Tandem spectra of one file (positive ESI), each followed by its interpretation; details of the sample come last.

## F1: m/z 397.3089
strong (>30%): 69.0698 [C5H9+] 397.3081 [C27H41O2+ precursor]
medium (5-30%): 57.0700 [C4H9+] 81.0697 [C6H9+] 83.0853 [C6H11+] 85.0646 [C5H9O+] 95.0853 [C7H11+] 109.1010 [C8H13+] 125.1320 [C9H17+] 147.1164 [C11H15+] 168.1014 187.1477 [C14H19+] 200.0912 380.2575
Call: Best ion formula, uncertain: C27H41O2+. This ion alone may not settle the call. RT 9.1 min.

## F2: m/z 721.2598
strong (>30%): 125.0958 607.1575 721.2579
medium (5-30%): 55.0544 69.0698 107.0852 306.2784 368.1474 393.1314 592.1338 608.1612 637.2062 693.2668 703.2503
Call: Losses from the precursor: H2O to 703.2503, CO to 693.2668. Tentative formulas, best first: C34H42FN2O14+ (97% of fragment height); C37H41N2O13+ (93% of fragment height). Top candidate: [M+H]+ of C34H41FN2O14. Under C34H42FN2O14+: main product ions: 703.2503 C34H40FN2O13+, 693.2668 C33H42FN2O13+, 393.1314 C23H21O6+, 368.1474 C21H22NO5+, 125.0958 C8H13O+, 107.0852 C8H11+, 69.0698 C5H9+, 55.0544 C4H7+. RT 9.2 min.

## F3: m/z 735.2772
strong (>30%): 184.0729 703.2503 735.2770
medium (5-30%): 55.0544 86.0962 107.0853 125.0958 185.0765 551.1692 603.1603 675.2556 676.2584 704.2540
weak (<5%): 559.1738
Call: Losses from the precursor: CH4O to 703.2503, C2H4O2 to 675.2556. Small ions: 125.0958 C8H13O+, 107.0853 C8H11+, 86.0962 C5H12N+, 55.0544 C4H7+. RT 9.2 min.

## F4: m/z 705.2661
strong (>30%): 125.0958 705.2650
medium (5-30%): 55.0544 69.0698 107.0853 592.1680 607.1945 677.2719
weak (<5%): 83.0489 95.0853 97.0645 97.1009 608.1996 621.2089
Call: Losses from the precursor: CO to 677.2719. Small ions: 125.0958 C8H13O+, 107.0853 C8H11+, 97.1009 C7H13+, 97.0645 C6H9O+, 95.0853 C7H11+, 83.0489 C5H7O+, 69.0698 C5H9+, 55.0544 C4H7+. RT 9.2 min.

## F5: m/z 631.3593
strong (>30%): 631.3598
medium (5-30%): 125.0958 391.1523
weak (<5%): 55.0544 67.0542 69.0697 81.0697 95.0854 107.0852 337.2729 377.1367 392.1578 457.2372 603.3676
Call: Tentative formulas, best first: C39H51O7+ (88% of fragment height). Top candidate: [M+H]+ of C39H50O7. Under C39H51O7+: main product ions: 603.3676 C38H51O6+, 457.2372 C30H33O4+, 391.1523 C24H23O5+, 377.1367 C23H21O5+, 337.2729 C21H37O3+, 125.0958 C8H13O+, 107.0852 C8H11+, 95.0854 C7H11+, 81.0697 C6H9+, 69.0697 C5H9+, 67.0542 C5H7+, 55.0544 C4H7+. RT 9.4 min.

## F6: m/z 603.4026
strong (>30%): 69.0698 [C5H9+] 191.0699 [C11H11O3+] 209.0803 [C11H13O4+]
medium (5-30%): 57.0701 [C4H9+] 67.0542 [C5H7+] 81.0697 [C6H9+] 83.0853 [C6H11+] 95.0854 [C7H11+] 177.0880 207.0984 377.3199 [C28H41+] 395.3296 [C28H43O+] 429.1319 531.2002
Call: Best ion formula, uncertain: C39H55O5+. RT 9.5 min.

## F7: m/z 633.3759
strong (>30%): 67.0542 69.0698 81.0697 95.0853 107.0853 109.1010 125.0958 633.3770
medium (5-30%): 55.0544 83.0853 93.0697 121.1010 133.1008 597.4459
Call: Tentative formulas, best first: C39H53O7+ (95% of fragment height). Top candidate: [M+H]+ of C39H52O7. Under C39H53O7+: fragment formulas: 133.1008 C10H13+, 125.0958 C8H13O+, 121.1010 C9H13+, 109.1010 C8H13+, 107.0853 C8H11+, 95.0853 C7H11+, 93.0697 C7H9+, 83.0853 C6H11+, 81.0697 C6H9+, 69.0698 C5H9+, 67.0542 C5H7+, 55.0544 C4H7+. RT 9.5 min.

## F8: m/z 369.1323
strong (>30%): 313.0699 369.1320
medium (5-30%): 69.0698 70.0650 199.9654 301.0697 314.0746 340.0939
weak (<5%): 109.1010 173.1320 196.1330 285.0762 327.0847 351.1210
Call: Losses from the precursor: C4H8 to 313.0699, C5H8 to 301.0697. Small ions: 173.1320 C13H17+, 109.1010 C8H13+, 70.0650 C4H8N+, 69.0698 C5H9+. RT 9.7 min.

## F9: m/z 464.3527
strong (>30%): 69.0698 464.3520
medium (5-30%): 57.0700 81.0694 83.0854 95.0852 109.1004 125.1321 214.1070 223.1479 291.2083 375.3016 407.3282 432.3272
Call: Small ions: 125.1321 C9H17+, 109.1004 C8H13+, 95.0852 C7H11+, 83.0854 C6H11+, 81.0694 C6H9+, 69.0698 C5H9+, 57.0700 C4H9+. Tentative formulas, best first: C31H46NO2+ (71% of fragment height). RT 10.9 min.

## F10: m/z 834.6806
strong (>30%): 67.0542 [C5H7+] 69.0698 [C5H9+] 71.0490 [C4H7O+] 81.0697 [C6H9+] 93.0697 [C7H9+] 95.0853 [C7H11+] 109.1010 [C8H13+] 121.1008 [C9H13+] 473.3605 [C30H49O4+] 505.3864 [C31H53O5+] 753.5948
medium (5-30%): 79.0540 [C6H7+] 107.0853 [C8H11+] 491.3711 [C30H51O5+]
Call: Best ion formula, uncertain: C50H92NO8+. RT 11.6 min.

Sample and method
Source: Alternaria
Mass spectrometer: Q Exactive
Run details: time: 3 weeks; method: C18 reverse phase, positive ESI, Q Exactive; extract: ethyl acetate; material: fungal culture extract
Study: Chemical and Genetic Fungal Diversity
